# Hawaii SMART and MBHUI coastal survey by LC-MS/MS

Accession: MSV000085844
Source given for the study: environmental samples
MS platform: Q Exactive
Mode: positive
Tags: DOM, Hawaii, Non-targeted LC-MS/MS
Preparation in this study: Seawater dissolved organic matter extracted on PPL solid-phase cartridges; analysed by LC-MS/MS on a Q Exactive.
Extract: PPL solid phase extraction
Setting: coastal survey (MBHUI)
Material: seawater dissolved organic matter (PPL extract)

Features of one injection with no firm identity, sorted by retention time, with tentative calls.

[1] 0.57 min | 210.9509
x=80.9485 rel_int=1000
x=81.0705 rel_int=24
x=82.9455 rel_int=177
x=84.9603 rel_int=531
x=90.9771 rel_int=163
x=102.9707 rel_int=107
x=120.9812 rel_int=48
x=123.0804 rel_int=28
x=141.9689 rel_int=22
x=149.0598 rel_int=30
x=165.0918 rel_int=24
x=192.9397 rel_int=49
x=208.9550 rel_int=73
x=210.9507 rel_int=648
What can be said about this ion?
Reads as inorganic or metal-containing ion.

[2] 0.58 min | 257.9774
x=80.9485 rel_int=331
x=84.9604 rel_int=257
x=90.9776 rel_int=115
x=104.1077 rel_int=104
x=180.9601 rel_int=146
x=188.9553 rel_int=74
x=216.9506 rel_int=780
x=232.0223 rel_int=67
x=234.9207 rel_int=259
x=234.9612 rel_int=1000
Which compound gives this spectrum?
Reads as inorganic or metal-containing ion.

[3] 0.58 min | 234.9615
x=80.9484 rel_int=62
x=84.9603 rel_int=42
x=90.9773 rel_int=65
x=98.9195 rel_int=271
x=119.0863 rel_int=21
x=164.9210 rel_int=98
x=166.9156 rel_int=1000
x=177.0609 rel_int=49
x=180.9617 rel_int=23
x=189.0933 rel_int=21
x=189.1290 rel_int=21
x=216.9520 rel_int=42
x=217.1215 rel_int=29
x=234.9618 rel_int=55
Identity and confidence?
Reads as inorganic or metal-containing ion.

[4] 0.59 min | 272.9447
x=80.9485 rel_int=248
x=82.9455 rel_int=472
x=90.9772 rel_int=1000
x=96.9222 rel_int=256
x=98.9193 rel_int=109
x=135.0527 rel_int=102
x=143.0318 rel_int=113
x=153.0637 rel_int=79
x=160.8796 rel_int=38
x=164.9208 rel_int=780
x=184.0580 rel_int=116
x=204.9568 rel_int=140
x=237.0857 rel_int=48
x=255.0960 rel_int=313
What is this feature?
Reads as inorganic or metal-containing ion.

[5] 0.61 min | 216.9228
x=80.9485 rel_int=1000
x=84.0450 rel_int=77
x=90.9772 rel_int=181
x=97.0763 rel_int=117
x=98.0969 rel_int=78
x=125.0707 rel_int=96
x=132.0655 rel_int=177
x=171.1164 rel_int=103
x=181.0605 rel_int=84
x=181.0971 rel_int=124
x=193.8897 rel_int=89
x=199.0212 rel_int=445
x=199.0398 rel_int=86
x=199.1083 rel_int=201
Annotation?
Reads as inorganic or metal-containing ion. A better scan would help confirm this.

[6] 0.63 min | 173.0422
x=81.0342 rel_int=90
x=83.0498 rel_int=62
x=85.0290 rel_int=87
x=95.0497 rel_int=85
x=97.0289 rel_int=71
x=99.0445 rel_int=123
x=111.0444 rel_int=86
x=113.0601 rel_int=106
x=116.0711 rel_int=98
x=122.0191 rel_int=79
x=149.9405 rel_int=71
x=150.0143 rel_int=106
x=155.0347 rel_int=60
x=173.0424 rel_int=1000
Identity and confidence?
Unknown.

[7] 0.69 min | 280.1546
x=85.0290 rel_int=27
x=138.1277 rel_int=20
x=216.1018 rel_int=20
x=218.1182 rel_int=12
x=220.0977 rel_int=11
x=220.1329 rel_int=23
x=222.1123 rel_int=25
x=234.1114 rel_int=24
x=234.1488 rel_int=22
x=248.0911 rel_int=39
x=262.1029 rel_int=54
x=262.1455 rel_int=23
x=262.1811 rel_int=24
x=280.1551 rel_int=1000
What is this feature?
Tentative composition C15H22NO4+. A better scan would help confirm this.

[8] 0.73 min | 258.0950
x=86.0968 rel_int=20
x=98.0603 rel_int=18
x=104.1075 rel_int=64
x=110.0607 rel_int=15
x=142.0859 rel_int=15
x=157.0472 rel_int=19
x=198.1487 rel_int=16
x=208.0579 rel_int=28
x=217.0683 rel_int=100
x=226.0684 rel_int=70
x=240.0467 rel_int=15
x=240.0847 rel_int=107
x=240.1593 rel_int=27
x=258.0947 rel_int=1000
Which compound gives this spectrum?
Mass differences fit H2O to 240.0847. Low-mass fragments fit 104.1075 C5H14NO+, 98.0603 C5H8NO+, 86.0968 C5H12N+. Commonly read as 104.1075 (choline), 86.0968 (leucine or isoleucine immonium), though other structures fit.

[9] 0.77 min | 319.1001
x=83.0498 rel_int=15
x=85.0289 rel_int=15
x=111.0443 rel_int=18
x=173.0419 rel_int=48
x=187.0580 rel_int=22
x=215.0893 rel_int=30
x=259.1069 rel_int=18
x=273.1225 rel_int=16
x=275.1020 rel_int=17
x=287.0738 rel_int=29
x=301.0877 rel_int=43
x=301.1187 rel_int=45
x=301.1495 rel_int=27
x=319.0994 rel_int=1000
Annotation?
Assigned ions: 287.0738 C10H16NaO8+, 215.0893 C8H16NaO5+, 173.0419 C5H10NaO5+. Likely formula C11H20O9 ([M+Na]+, ion C11H20NaO9+).

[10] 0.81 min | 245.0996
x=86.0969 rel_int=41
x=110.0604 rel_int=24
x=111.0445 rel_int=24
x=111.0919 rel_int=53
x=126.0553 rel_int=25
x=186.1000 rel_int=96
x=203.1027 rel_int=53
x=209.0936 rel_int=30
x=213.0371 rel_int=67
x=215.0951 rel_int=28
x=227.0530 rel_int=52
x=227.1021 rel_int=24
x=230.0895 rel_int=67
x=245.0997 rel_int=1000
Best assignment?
Low-mass fragments fit 126.0553 C6H8NO2+, 111.0919 C6H11N2+, 86.0969 C5H12N+. Commonly read as 86.0969 (leucine or isoleucine immonium), though other structures fit.

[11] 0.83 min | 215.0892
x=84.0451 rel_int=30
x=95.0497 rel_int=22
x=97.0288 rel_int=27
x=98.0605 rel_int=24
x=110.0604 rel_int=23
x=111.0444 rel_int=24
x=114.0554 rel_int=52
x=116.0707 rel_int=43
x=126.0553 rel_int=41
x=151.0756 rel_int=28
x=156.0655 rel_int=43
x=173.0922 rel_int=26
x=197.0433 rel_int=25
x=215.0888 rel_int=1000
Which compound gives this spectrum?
Low-mass fragments fit 173.0922 C7H13N2O3+, 98.0605 C5H8NO+, 84.0451 C4H6NO+. Commonly read as 84.0451 (glutamate or glutamine fragment), though other structures fit.

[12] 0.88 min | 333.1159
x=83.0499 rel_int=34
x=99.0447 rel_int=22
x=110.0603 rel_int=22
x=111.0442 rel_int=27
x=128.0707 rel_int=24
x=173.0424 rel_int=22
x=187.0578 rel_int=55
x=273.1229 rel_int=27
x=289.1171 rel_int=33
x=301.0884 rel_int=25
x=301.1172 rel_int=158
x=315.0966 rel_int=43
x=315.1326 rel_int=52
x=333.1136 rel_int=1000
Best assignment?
Mass differences fit C6H10O4 to 187.0578. Low-mass fragments fit 128.0707 C6H10NO2+, 111.0442 C6H7O2+, 83.0499 C5H7O+.

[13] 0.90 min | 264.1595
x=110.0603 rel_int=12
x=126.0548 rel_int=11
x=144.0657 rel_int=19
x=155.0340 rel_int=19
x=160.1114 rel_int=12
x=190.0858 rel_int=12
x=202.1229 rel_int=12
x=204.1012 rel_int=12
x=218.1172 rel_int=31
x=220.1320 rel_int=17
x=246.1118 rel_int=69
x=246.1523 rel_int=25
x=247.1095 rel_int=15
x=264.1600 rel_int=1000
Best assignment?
Tentative composition C15H22NO3+.

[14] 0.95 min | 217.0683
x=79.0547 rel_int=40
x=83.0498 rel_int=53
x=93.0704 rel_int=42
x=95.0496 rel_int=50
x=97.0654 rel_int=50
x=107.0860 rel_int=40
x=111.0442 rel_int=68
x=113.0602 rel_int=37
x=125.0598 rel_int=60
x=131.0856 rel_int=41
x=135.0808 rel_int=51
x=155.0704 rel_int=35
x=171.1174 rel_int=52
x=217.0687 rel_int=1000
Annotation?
Reads as inorganic or metal-containing ion. A better scan would help confirm this.

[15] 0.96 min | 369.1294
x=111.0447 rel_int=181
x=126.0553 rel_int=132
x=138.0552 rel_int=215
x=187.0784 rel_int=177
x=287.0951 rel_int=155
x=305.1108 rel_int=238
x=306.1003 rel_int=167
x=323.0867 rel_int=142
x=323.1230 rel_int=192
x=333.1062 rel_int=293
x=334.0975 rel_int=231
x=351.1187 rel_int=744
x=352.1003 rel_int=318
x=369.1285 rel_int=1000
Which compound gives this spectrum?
Low-mass fragments fit 138.0552 C7H8NO2+, 126.0553 C6H8NO2+, 111.0447 C6H7O2+.

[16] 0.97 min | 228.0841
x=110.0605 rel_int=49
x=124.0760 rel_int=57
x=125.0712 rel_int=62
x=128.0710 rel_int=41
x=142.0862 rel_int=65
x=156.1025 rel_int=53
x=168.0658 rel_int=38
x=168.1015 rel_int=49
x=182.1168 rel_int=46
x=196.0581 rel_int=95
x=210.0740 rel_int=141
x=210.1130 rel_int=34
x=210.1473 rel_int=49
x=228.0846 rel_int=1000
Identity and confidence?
Likely formula C8H15NO5 ([M+Na]+, ion C8H15NNaO5+). A better scan would help confirm this.

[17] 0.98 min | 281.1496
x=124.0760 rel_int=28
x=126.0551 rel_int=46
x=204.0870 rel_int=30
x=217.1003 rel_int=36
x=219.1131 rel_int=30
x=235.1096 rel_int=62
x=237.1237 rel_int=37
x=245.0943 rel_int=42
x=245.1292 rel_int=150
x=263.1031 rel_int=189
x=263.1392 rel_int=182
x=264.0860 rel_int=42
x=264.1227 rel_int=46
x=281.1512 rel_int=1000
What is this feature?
Composition C14H21N2O4+; not identified further.

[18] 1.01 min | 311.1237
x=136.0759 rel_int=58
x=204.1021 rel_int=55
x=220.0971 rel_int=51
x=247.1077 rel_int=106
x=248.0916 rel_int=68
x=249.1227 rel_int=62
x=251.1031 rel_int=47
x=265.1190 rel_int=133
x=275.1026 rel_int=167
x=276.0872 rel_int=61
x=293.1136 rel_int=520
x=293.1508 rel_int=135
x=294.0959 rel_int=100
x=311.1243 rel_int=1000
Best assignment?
Main product ions: 293.1136 C14H17N2O5+, 275.1026 C14H15N2O4+, 265.1190 C13H17N2O4+, 247.1077 C13H15N2O3+. Likely formula C14H18N2O6 ([M+H]+, ion C14H19N2O6+).

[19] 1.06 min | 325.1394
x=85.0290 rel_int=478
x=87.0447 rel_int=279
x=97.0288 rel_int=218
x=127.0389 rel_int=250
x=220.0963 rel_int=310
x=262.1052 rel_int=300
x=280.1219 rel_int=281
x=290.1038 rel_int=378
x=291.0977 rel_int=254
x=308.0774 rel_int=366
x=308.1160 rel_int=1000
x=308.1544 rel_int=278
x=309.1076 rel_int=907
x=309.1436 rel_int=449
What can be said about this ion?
Likely formula C15H17NO6 ([M+NH4]+, ion C15H21N2O6+).

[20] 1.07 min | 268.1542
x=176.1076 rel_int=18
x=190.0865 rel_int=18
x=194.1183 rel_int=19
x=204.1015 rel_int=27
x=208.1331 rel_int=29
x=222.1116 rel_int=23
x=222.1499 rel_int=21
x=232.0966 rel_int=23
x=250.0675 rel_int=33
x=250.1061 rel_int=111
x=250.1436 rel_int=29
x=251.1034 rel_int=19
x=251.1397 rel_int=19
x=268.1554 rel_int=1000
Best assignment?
Assigned ions: 250.1436 C14H20NO3+, 222.1499 C13H20NO2+, 208.1331 C12H18NO2+, 194.1183 C11H16NO2+, 190.0865 C11H12NO2+, 176.1076 C11H14NO+. Composition C14H22NO4+; not identified further.

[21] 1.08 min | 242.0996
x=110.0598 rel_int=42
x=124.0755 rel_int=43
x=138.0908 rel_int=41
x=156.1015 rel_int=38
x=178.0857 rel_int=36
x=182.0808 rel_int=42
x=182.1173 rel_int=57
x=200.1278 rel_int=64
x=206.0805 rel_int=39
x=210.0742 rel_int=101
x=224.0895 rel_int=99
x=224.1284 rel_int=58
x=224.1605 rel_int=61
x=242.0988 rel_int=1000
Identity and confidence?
Mass differences fit H2O to 224.0895, CH4O to 210.0742, 2 H2O to 206.0805.

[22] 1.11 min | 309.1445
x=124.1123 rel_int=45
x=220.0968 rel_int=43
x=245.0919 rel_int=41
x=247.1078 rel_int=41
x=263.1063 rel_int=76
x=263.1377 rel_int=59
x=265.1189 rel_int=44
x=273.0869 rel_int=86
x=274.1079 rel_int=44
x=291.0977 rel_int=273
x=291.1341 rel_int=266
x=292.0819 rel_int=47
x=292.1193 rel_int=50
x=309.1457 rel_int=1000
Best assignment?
Composition C15H21N2O5+; not identified further.

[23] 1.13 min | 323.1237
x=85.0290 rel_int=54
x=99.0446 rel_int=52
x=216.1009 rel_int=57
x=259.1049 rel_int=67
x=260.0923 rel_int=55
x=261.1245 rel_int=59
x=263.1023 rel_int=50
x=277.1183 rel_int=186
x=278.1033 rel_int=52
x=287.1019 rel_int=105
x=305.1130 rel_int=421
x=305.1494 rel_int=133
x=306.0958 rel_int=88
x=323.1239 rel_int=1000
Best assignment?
Assigned ions: 277.1183 C14H17N2O4+, 261.1245 C14H17N2O3+. Composition C15H19N2O6+; not identified further.

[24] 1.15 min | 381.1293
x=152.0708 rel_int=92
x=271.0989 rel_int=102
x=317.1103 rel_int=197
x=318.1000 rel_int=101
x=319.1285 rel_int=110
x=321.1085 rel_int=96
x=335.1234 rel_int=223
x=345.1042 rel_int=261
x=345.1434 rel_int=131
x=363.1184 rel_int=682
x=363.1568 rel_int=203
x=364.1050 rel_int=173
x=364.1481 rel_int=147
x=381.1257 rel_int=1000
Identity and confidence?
Mass differences fit NH3 to 364.1050, C2H4O2 to 321.1085. Low-mass fragments fit 152.0708 C8H10NO2+.

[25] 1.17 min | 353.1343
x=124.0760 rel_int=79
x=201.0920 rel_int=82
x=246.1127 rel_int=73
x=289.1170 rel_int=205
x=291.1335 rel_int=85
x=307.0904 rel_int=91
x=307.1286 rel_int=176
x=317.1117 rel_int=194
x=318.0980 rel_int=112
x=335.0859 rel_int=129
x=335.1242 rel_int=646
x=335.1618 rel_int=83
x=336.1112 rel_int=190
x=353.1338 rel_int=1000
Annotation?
Tentative composition C16H21N2O7+.

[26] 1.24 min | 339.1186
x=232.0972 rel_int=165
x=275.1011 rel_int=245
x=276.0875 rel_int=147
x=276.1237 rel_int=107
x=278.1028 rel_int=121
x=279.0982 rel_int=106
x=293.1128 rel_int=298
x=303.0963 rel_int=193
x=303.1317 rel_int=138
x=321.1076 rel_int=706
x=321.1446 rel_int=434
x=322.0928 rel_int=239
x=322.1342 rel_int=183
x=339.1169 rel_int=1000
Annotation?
Mass differences fit NH3 to 322.0928, C2H4O2 to 279.0982.

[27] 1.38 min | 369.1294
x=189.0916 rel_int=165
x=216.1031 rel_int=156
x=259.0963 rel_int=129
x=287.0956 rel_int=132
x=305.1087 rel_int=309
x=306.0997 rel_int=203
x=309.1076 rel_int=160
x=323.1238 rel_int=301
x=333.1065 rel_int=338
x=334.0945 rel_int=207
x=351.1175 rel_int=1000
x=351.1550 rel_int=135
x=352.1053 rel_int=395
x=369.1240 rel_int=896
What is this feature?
Mass differences fit NH3 to 352.1053, H2O + NH3 to 334.0945.

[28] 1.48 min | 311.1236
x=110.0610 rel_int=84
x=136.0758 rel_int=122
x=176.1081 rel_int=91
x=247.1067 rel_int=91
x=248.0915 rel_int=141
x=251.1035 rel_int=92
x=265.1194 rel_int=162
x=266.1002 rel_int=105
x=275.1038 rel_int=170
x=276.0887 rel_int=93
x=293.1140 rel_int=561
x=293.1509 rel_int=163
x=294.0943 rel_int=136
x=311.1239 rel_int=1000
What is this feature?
Assigned ions: 293.1140 C14H17N2O5+, 275.1038 C14H15N2O4+. Likely formula C14H18N2O6 ([M+H]+, ion C14H19N2O6+).

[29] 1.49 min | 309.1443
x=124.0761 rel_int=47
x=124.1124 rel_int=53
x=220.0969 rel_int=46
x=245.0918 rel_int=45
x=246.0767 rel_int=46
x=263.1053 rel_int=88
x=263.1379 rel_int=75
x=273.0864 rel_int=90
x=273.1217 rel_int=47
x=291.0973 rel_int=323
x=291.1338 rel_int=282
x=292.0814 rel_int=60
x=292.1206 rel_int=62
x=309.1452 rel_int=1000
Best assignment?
Main product ions: 124.1124 C8H14N+, 124.0761 C7H10NO+. Composition C15H21N2O5+; not identified further.
